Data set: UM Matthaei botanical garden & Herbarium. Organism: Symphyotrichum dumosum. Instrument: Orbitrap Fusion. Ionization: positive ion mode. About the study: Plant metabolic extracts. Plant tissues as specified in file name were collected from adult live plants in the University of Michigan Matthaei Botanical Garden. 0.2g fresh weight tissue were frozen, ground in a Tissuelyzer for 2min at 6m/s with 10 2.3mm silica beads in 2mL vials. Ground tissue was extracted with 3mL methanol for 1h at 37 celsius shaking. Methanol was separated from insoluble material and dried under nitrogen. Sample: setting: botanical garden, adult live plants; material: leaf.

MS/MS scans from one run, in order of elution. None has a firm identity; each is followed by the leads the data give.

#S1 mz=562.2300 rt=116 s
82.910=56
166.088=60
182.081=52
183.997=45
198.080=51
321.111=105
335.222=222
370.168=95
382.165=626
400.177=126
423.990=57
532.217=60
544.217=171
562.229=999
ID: C28H36NO11+; most likely C28H35NO11 as [M+H]+. No structure assigned. Estimated probability 0.86.
Fragment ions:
- m/z 182.081 C9H12NO3+
- m/z 321.111 C20H17O4+
- m/z 335.222 C20H31O4+
- m/z 382.165 C22H24NO5+
- m/z 400.177 C22H26NO6+
- m/z 532.217 C27H34NO10+ (loss of CH2O)
- m/z 544.217 C28H34NO10+ (loss of H2O)
- m/z 562.229 C28H36NO11+ (precursor)

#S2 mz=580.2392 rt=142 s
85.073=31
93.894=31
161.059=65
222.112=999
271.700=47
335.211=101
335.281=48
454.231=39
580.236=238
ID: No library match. Ranked ion formulas (unconfirmed): C32H40NO5P2+, score 0.08.

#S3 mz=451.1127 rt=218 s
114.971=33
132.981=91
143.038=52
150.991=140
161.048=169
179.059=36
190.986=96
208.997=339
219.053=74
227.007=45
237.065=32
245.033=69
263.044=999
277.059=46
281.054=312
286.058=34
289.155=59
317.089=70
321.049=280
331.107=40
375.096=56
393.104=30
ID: Reads as metal adduct ion. Estimated probability 0.72.
